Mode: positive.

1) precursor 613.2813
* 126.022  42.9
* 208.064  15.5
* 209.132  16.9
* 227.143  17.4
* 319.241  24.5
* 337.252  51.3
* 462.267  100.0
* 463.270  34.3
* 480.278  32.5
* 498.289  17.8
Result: [M+NH4]+ of C26H45NO10S2; a weak lead is 3-Sulfocholyltaurine, CC(CCC(=O)NCCS(=O)(=O)O)C1CCC2C3C(O)CC4CC(OS(=O)(=O)O)CCC4(C)C3CC(O)C12C or something close to it. Confidence 0.52. Retention 3.2 min.
Candidates for C26H45NO10S2 [M+NH4]+, with the chance of each: 3-Sulfocholyltaurine, CC(CCC(=O)NCCS(=O)(=O)O)C1CCC2C3C(O)CC4CC(OS(=O)(=O)O)CCC4(C)C3CC(O)C12C 28%; CC(CCC(=O)NCCS(=O)(=O)O)C1CCC2C3C(OS(=O)(=O)O)CC4CC(O)CCC4(C)C3CC(O)C12C 14%; CC(CCC(=O)NCCS(=O)(=O)O)C1CCC2C3C(O)CC4CC(O)CCC4(C)C3CC(OS(=O)(=O)O)C12C (in silico) 3%; none of these 55%

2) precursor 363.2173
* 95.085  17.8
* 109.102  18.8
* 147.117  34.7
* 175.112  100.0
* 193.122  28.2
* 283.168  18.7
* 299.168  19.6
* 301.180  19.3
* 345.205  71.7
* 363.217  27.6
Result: Precursor loses H2O to 345.205. By mass alone: 147.117 C11H15+, 109.102 C8H13+, 95.085 C7H11+. Ranked ion formulas (unconfirmed): C22H27N4O+ (score 0.61, explains 84%). The first would be C22H26N4O as [M+H]+. Retention 3.2 min.

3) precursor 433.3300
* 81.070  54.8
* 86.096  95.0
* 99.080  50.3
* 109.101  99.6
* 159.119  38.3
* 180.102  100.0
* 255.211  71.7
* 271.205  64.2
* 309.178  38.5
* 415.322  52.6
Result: Precursor loses H2O to 415.322. By mass alone: 109.101 C8H13+, 86.096 C5H12N+, 81.070 C6H9+. Retention 3.2 min.

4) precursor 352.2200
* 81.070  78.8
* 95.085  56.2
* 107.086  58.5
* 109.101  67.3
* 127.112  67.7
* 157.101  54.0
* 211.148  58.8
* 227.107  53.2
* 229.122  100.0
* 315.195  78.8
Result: Likely calcium adduct ion: CaC15H38NO3S+. Confidence 0.51. Retention 3.2 min.

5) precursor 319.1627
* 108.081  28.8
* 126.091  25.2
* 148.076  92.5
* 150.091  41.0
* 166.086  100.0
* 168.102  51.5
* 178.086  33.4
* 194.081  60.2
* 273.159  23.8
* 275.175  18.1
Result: Precursor loses CO2 to 275.175, CH2O2 to 273.159. Ion C17H23N2O4+, likely [M+H]+ of C17H22N2O4; structure open. Confidence 0.82. Retention 3.2 min.

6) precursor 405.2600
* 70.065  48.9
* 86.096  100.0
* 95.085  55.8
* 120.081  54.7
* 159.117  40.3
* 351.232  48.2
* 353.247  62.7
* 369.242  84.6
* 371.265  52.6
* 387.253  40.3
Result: By mass alone: 159.117 C12H15+, 120.081 C8H10N+, 95.085 C7H11+, 86.096 C5H12N+, 70.065 C4H8N+. Retention 3.2 min.

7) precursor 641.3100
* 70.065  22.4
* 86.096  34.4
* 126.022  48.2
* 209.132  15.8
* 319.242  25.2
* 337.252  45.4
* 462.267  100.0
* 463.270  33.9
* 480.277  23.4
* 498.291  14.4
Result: By mass alone: 86.096 C5H12N+, 70.065 C4H8N+. Retention 3.2 min.

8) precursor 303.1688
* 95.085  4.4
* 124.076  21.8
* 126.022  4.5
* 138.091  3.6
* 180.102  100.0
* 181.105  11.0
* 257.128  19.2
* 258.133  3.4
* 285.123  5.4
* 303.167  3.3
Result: Precursor loses C2H6O to 257.128. Tentative composition C17H23N2O3+. This scan alone may not settle the call. Confidence 0.70. Retention 3.2 min.

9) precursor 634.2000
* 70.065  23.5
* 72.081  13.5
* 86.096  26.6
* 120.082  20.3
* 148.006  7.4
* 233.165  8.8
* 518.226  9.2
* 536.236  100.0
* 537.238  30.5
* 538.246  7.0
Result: By mass alone: 86.096 C5H12N+, 72.081 C4H10N+, 70.065 C4H8N+. Retention 3.2 min.

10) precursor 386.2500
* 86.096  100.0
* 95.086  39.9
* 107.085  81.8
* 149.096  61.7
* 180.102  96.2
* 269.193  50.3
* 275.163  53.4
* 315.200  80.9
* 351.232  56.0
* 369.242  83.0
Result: The ion is C20H36NO6+. This scan alone may not settle the call. Retention 3.2 min.

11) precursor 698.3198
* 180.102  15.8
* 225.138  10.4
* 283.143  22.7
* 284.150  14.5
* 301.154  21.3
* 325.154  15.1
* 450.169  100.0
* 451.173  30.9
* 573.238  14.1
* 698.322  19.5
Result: Ion C35H48N5O8S+, likely [M+H]+ of C35H47N5O8S; structure open. Confidence 0.85. Retention 3.2 min.

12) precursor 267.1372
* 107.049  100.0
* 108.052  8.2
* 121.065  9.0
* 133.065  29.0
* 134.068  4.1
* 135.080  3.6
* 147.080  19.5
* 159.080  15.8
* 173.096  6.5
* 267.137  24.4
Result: Fragments: 173.096 C12H13O+, 159.080 C11H11O+, 147.080 C10H11O+, 133.065 C9H9O+, 121.065 C8H9O+, 107.049 C7H7O+. Ion C18H19O2+, likely [M+H]+ of C18H18O2; structure open. Confidence 0.78. Retention 3.2 min.
Candidates for C18H18O2 [M+H]+, with the chance of each: 4b,5,6,10b,11,12-hexahydrochrysene-2,8-diol, Oc1ccc2c(c1)CCC1c3ccc(O)cc3CCC21 8%; Oc1ccc2c(c1)CCC1(C2)Cc2ccc(O)cc2C1 5%; Oc1ccc2c(c1)CC1(CC2)Cc2ccc(O)cc2C1 4%; none of these 83%

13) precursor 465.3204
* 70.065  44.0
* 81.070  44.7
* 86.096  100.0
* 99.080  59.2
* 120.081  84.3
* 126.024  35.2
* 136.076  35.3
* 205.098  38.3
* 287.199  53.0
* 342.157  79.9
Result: By mass alone: 120.081 C8H10N+, 86.096 C5H12N+, 81.070 C6H9+, 70.065 C4H8N+. Retention 3.3 min.

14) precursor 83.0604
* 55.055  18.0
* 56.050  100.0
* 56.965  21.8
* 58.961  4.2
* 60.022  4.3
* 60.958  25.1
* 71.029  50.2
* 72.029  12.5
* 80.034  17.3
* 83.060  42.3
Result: Precursor loses HCN to 56.050. The ion is C4H7N2+. This scan alone may not settle the call. Retention 3.3 min.

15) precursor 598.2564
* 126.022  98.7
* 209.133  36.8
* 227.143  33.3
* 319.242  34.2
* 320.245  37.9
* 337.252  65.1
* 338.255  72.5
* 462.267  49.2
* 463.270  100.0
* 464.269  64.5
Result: No annotation. Retention 3.3 min.

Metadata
Organism: Mus musculus
Instrument: Q Exactive
Method: RPLC positive mode Q Exactive
Health: healthy
Material: feces
Genotype: Ldlr knockout
Medium: high-fat diet
Treatment: air (control)
Time: age 13 weeks
Project: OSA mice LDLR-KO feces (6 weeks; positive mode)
